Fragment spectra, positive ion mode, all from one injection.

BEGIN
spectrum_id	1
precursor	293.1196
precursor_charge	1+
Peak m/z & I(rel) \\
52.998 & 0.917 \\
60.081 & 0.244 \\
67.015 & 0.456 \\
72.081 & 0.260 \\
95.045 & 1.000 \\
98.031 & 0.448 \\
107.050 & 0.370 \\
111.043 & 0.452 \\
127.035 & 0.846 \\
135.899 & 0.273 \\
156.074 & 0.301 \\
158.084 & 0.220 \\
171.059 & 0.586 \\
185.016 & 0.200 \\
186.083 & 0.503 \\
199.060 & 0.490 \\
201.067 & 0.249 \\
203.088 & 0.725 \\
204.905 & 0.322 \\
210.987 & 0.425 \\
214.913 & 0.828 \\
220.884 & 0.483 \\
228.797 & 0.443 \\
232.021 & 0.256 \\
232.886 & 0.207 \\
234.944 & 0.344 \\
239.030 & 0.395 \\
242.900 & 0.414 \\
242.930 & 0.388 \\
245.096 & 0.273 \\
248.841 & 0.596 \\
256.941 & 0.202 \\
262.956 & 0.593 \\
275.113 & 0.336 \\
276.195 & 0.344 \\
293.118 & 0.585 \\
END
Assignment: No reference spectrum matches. Formula: undetermined. Observed at 5.2 min.

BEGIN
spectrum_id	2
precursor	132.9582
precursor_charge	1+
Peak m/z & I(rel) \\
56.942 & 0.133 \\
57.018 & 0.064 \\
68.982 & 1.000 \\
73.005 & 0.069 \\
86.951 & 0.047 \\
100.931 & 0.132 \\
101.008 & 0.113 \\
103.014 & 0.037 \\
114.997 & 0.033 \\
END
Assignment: Reads as inorganic or metal-containing ion. Observed at 5.2 min.

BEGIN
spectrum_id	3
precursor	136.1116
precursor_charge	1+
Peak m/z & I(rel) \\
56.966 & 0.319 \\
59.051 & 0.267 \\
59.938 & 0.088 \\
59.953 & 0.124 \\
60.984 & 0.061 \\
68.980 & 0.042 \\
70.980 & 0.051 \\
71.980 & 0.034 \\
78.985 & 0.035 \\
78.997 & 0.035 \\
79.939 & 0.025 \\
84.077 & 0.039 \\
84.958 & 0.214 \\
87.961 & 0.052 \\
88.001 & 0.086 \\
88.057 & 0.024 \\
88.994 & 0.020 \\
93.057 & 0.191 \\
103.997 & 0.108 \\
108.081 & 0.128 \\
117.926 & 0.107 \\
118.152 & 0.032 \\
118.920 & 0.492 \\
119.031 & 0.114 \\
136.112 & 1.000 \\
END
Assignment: Ion formula probably C9H14N+. Some main peaks are unassigned, so the spectrum may be mixed. Observed at 5.2 min.

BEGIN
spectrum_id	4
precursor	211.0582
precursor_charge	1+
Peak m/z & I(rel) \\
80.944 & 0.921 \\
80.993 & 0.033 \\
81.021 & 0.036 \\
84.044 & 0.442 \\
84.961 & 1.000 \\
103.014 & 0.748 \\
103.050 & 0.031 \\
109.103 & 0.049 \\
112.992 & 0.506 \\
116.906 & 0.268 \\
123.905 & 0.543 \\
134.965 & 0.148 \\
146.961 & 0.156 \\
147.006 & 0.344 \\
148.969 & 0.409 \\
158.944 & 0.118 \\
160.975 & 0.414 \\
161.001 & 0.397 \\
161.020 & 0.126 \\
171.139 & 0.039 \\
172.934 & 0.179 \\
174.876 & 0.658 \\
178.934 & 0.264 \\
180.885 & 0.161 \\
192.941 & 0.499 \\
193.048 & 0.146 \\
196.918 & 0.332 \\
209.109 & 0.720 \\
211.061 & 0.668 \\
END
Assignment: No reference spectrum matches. Formula: undetermined. Precursor loses H2O to 193.048. Observed at 5.2 min.

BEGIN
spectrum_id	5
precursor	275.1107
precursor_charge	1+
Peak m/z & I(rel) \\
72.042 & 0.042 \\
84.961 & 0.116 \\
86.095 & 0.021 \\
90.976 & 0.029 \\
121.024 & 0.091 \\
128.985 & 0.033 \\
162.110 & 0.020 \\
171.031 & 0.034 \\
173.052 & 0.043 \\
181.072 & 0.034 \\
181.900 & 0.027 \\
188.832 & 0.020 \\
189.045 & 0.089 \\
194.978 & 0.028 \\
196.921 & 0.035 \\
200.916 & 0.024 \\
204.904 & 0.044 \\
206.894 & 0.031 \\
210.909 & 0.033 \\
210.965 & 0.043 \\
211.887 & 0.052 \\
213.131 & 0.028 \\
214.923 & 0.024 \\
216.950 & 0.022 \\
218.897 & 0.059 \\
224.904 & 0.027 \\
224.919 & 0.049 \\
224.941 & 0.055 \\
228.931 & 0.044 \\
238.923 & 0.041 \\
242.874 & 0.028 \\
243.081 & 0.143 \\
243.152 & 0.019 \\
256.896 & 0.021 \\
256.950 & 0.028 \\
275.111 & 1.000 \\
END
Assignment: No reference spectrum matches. Formula: undetermined. Observed at 5.2 min.

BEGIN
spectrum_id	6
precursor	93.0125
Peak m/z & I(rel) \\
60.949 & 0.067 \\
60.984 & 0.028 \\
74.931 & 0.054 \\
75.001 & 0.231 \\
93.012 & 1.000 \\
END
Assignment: Ion CH5N2OS+, likely [M+H]+ of CH4N2OS; structure open. A better scan would help confirm this. Observed at 5.3 min.
Structure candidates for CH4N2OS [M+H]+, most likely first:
hydroxythiourea, NC(=S)NO: 0.09
diazenyl-methyl-oxidosulfanium, C[S+]([O-])N=N: 0.06
hydroxy (1E)-N-aminomethanimidothioate, NN=CSO: 0.03
hydroxy carbamimidothioate, N=C(N)SO: 0.03
other: 0.79

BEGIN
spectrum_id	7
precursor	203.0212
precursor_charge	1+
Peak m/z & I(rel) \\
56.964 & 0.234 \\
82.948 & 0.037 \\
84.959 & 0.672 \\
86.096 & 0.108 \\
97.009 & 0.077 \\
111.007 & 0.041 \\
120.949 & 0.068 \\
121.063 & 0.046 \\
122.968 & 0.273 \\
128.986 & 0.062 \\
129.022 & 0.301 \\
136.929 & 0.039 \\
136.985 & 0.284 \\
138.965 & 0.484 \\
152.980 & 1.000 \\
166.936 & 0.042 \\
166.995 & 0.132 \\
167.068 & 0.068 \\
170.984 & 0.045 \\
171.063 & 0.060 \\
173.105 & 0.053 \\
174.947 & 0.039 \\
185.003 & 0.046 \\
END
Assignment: Reads as inorganic or metal-containing ion. Observed at 5.3 min.

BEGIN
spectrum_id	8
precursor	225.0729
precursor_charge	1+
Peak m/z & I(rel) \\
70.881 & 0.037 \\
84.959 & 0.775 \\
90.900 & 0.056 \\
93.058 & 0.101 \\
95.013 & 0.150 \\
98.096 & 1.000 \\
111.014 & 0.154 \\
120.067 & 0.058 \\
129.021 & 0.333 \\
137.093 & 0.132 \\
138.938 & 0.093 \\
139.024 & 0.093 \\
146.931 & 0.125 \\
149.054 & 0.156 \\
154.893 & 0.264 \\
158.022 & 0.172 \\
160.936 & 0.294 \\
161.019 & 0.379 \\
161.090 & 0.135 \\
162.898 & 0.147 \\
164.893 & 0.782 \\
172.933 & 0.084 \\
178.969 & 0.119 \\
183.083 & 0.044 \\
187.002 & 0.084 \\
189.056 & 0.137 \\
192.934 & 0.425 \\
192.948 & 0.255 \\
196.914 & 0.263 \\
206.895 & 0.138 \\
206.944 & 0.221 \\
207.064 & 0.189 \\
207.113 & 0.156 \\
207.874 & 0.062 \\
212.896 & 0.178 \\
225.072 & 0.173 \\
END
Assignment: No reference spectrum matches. Formula: undetermined. Observed at 5.3 min.

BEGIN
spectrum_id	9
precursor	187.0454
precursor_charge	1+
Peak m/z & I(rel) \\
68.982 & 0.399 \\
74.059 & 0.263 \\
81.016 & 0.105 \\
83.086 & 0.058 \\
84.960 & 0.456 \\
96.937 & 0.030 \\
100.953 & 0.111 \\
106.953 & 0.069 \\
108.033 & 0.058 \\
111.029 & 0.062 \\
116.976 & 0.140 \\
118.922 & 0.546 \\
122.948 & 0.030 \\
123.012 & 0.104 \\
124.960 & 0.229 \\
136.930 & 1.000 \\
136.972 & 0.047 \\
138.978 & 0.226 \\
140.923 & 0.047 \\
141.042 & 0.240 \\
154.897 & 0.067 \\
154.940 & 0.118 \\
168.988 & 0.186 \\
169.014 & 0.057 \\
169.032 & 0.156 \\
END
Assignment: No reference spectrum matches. Formula: undetermined. Observed at 5.4 min.

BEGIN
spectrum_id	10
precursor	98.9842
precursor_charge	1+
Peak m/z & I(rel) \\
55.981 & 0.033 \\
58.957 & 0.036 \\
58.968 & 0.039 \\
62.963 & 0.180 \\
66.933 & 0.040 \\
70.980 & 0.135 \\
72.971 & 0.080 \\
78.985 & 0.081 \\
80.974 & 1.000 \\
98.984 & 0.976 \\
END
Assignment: Reads as inorganic or metal-containing ion. Observed at 5.4 min.

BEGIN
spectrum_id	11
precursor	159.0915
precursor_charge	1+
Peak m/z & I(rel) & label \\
56.964 & 0.059 &  \\
68.964 & 0.017 &  \\
74.931 & 0.022 &  \\
81.947 & 0.066 &  \\
83.049 & 0.072 &  \\
88.951 & 0.023 &  \\
90.031 & 0.070 &  \\
94.902 & 0.097 &  \\
96.922 & 0.054 &  \\
98.977 & 0.049 &  \\
102.942 & 0.032 &  \\
115.052 & 0.050 &  \\
117.057 & 0.190 &  \\
126.946 & 0.086 &  \\
130.062 & 0.123 &  \\
132.081 & 0.565 & C9H10N+ (loss of HCN) \\
134.944 & 0.024 &  \\
142.066 & 0.187 & C10H8N+ (loss of NH3) \\
159.091 & 1.000 & C10H11N2+ (precursor) \\
END
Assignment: Ion C10H11N2+, likely [M+H]+ of C10H10N2; structure open. A better scan would help confirm this. Observed at 5.5 min.
Structure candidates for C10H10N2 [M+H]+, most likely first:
1,2,3,4-tetrahydropyrrolo[2,3-b]indole, c1ccc2c3c([nH]c2c1)NCC3: 0.13
other: 0.87

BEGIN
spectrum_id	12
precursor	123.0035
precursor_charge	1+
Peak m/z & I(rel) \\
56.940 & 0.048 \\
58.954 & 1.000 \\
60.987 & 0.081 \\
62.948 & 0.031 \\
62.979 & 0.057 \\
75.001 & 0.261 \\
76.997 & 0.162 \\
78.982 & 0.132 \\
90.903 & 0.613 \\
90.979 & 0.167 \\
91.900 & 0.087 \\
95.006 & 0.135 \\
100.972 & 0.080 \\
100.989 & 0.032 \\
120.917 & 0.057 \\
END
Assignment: Reads as inorganic or metal-containing ion. A better scan would help confirm this. Observed at 5.5 min.

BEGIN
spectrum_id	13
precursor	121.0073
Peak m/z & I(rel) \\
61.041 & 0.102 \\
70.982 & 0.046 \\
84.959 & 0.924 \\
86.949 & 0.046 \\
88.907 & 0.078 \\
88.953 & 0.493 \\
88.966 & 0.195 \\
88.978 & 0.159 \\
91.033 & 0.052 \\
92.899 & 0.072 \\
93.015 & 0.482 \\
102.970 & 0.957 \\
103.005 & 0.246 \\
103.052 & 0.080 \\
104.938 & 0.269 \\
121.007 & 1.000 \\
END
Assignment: Reads as inorganic or metal-containing ion. Observed at 5.5 min.

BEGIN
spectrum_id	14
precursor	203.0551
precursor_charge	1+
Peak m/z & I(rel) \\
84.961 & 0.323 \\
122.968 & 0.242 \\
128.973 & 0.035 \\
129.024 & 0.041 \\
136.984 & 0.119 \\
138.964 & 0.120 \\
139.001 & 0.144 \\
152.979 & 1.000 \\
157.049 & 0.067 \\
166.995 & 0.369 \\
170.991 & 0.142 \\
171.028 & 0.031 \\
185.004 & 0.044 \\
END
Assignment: Ion formula probably C8H11O6+. A better scan would help confirm this. Some main peaks are unassigned, so the spectrum may be mixed. Observed at 5.6 min.

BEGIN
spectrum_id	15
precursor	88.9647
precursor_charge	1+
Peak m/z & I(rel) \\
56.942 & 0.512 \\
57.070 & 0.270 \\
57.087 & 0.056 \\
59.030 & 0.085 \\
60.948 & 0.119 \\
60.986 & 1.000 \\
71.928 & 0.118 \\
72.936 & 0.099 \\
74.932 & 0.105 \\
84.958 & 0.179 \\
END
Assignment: Reads as inorganic or metal-containing ion. Observed at 5.7 min.

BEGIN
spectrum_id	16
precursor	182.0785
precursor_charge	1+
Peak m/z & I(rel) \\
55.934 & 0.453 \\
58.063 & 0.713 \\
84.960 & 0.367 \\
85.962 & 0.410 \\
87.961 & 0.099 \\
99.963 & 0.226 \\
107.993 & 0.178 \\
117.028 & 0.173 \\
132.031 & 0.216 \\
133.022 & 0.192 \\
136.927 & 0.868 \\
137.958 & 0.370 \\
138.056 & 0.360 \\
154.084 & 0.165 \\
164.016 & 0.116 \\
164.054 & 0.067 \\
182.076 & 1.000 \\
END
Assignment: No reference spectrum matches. Formula: undetermined. Precursor loses CO to 154.084. Observed at 5.7 min.

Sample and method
Acquired on: 6545 Q-TOF LC/MS
Run type: pooled QC
Title: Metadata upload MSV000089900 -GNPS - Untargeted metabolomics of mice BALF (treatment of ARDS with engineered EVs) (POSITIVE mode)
Keywords: BALF, Mouse, ARDS, Extracellular vesicles
MassIVE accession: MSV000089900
